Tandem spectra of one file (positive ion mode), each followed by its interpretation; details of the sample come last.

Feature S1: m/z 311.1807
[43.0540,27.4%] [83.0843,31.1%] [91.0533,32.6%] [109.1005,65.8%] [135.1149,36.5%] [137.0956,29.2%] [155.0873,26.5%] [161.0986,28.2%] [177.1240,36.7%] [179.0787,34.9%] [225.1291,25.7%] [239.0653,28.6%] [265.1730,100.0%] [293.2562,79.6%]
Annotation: By mass alone: 109.1005 C8H13+, 83.0843 C6H11+, 43.0540 C3H7+.

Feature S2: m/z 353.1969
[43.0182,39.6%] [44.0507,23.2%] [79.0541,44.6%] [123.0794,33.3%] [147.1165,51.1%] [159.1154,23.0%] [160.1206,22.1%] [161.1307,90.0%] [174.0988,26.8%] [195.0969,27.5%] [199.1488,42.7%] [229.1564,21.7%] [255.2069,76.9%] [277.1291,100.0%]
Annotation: By mass alone: 147.1165 C11H15+, 79.0541 C6H7+, 43.0182 C2H3O+.

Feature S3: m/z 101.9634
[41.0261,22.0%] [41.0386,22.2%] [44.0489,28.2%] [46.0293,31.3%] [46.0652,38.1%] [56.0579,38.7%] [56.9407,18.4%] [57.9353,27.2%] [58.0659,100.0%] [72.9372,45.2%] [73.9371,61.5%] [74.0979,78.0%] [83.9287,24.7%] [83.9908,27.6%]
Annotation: Neutral losses: CH3NO to 56.9407.

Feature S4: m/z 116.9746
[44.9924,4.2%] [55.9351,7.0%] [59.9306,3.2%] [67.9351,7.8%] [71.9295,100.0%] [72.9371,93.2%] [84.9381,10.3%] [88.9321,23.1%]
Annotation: Reads as inorganic or metal-containing ion. (p = 0.80).

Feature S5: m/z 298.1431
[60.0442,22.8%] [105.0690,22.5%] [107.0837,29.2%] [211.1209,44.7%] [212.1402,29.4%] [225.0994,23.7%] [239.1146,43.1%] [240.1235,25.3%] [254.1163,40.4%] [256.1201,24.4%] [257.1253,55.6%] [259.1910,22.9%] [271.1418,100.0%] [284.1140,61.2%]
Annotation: By mass alone: 60.0442 C2H6NO+.

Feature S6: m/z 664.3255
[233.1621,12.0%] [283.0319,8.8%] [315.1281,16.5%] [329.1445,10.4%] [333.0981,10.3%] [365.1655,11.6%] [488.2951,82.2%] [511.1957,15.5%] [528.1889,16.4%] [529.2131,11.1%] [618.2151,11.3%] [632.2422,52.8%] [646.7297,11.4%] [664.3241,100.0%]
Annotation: Neutral losses: C6H8O6 to 488.2951.

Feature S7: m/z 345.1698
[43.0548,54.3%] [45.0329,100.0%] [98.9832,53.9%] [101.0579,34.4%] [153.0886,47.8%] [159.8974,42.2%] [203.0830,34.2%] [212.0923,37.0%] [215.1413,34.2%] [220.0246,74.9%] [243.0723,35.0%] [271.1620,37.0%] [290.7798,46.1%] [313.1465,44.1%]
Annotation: By mass alone: 45.0329 C2H5O+, 43.0548 C3H7+.

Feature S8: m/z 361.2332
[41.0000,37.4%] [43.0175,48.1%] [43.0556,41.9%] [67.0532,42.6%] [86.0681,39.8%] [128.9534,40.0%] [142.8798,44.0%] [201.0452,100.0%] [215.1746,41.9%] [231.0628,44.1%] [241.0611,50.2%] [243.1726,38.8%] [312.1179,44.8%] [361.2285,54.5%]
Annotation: Neutral losses: C6H10O4 to 215.1746. By mass alone: 43.0175 C2H3O+.

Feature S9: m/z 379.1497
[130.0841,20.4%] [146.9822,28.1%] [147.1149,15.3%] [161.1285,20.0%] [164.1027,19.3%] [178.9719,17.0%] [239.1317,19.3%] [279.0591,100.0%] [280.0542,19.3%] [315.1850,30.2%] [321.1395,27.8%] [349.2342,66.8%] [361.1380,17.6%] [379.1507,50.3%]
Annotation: Neutral losses: H2O to 361.1380.

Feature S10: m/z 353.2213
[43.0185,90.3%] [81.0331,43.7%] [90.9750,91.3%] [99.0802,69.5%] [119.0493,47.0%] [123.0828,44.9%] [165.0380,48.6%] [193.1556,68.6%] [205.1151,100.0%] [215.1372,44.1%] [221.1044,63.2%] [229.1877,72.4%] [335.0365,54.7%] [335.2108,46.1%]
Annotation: Neutral losses: H2O to 335.2108. By mass alone: 43.0185 C2H3O+.

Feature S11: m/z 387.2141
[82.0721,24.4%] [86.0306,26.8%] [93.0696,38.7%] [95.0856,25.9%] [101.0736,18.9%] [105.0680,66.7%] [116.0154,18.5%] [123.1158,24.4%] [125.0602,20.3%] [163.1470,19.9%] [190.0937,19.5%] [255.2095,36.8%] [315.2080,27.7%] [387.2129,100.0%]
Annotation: By mass alone: 125.0602 C7H9O2+, 95.0856 C7H11+, 93.0696 C7H9+.

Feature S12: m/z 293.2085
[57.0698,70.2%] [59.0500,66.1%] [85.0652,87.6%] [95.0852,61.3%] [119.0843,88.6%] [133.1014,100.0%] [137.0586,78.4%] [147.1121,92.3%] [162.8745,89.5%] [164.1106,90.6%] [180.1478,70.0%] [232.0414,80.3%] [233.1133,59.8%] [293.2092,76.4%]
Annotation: By mass alone: 147.1121 C6H15N2O2+, 95.0852 C7H11+, 85.0652 C5H9O+, 59.0500 C3H7O+, 57.0698 C4H9+.

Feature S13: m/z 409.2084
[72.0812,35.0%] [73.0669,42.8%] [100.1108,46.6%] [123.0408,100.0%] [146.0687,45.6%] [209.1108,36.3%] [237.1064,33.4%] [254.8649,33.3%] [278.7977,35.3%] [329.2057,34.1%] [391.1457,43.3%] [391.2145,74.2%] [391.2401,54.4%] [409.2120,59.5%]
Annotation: By mass alone: 100.1108 C6H14N+, 72.0812 C4H10N+.

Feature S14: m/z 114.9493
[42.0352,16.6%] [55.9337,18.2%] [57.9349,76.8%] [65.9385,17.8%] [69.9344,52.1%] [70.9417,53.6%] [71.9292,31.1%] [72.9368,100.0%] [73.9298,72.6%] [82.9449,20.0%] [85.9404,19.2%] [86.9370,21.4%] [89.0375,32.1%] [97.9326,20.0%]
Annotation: Reads as inorganic or metal-containing ion. (p = 0.80).

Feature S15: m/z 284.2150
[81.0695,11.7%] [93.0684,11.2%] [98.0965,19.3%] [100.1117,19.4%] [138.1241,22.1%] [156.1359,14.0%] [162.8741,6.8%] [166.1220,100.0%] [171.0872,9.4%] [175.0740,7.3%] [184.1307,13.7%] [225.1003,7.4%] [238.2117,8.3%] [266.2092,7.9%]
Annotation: By mass alone: 100.1117 C6H14N+, 98.0965 C6H12N+, 81.0695 C6H9+.

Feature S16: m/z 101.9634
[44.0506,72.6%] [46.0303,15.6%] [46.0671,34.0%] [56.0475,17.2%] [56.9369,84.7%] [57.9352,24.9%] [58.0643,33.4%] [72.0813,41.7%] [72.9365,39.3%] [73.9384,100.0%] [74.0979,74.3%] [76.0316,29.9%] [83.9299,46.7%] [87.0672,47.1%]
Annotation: Not annotated.

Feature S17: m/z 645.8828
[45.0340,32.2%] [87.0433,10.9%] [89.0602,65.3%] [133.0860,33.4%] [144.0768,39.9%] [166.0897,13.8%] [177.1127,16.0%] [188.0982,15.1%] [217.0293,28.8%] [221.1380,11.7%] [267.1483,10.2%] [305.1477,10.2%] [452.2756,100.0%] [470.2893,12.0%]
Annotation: By mass alone: 89.0602 C4H9O2+, 87.0433 C4H7O2+, 45.0340 C2H5O+.

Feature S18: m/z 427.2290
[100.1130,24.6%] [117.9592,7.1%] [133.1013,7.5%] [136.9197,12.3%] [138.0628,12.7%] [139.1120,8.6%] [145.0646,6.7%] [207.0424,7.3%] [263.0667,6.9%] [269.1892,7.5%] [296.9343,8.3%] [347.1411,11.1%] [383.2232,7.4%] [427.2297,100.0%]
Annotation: By mass alone: 133.1013 C10H13+, 100.1130 C6H14N+.

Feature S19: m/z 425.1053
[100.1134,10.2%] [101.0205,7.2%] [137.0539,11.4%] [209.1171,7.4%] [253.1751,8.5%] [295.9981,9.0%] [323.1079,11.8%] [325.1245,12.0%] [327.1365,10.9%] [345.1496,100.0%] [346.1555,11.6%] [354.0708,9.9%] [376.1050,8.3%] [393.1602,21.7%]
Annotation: Neutral losses: SO3 to 345.1496.

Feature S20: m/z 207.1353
[43.0182,42.6%] [C2H3O+] [77.0382,54.2%] [C6H5+] [81.0695,100.0%] [C6H9+] [83.0480,43.2%] [C5H7O+] [91.0540,35.9%] [C7H7+] [105.0710,82.8%] [111.0805,58.4%] [C7H11O+ loss of C4H9NaO] [117.0696,65.1%] [119.0863,77.1%] [C9H11+ loss of C2H9NaO2] [123.0804,46.8%] [C8H11O+ loss of C3H9NaO] [147.1169,84.2%] [C11H15+ loss of H5NaO2] [189.1292,42.9%] [190.9994,39.1%] [207.1334,49.8%] [precursor]
Annotation: Tentative composition C11H20NaO2+. (p = 0.66).
Candidates for C11H20O2 [M+Na]+, with the chance of each: 2-Hexenyl 2-methylbutyrate, CCCC=CCOC(=O)C(C)CC, p=0.30; something else, p=0.70

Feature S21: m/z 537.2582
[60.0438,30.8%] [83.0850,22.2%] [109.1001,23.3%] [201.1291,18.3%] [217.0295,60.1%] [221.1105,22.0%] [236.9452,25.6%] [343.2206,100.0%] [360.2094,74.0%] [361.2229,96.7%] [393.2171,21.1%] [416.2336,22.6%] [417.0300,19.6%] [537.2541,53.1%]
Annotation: Neutral losses: C6H8O6 to 361.2229. By mass alone: 83.0850 C6H11+, 60.0438 C2H6NO+.

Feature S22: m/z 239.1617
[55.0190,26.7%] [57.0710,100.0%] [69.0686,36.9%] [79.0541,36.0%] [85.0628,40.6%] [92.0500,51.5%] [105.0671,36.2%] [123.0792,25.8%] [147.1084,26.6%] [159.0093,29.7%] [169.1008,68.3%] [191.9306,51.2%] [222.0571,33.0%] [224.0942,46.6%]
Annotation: By mass alone: 69.0686 C5H9+, 57.0710 C4H9+.

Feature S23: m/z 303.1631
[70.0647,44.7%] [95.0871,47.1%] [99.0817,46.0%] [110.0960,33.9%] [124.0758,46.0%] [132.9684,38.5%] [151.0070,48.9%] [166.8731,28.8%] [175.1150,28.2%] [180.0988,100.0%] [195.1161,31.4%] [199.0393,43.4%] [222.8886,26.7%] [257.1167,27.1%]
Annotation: By mass alone: 110.0960 C7H12N+, 70.0647 C4H8N+.

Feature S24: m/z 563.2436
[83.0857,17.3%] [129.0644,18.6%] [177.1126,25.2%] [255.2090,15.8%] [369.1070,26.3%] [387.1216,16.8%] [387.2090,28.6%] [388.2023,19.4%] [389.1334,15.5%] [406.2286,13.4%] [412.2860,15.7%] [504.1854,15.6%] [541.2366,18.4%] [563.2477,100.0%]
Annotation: Neutral losses: C6H8O6 to 387.2090. By mass alone: 83.0857 C6H11+.

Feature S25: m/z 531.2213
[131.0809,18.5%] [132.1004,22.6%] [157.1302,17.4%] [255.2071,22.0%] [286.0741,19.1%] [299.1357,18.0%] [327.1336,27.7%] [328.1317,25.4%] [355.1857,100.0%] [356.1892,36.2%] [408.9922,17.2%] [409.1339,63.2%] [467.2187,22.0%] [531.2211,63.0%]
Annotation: Neutral losses: C6H8O6 to 355.1857. By mass alone: 131.0809 C5H11N2O2+.

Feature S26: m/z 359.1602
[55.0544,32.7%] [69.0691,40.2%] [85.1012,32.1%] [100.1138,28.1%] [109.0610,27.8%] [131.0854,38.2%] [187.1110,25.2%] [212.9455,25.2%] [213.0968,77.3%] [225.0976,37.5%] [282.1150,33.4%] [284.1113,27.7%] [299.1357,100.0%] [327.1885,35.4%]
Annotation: Tentative composition C19H23N2O5+.

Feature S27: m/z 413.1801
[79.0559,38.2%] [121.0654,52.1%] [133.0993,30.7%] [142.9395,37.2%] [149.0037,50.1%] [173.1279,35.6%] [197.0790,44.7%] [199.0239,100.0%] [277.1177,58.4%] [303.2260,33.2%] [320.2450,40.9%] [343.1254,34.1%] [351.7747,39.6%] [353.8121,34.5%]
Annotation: By mass alone: 121.0654 C8H9O+.

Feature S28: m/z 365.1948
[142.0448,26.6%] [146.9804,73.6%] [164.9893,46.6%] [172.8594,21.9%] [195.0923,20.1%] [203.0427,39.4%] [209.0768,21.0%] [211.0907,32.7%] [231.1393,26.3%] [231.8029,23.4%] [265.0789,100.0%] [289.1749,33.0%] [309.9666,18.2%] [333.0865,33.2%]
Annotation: Tentative composition C20H29O6+. The call may need more than this one scan. Some main peaks are unassigned, so the spectrum may be mixed.

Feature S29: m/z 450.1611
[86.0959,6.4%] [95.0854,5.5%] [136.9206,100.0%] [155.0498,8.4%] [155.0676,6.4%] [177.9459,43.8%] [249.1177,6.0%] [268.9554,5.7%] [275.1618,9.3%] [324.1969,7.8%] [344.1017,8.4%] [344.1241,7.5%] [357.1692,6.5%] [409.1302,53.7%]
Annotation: By mass alone: 95.0854 C7H11+, 86.0959 C5H12N+.

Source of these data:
Source: Homo sapiens
Mass spectrometer: 6545 Q-TOF LC/MS
Dataset: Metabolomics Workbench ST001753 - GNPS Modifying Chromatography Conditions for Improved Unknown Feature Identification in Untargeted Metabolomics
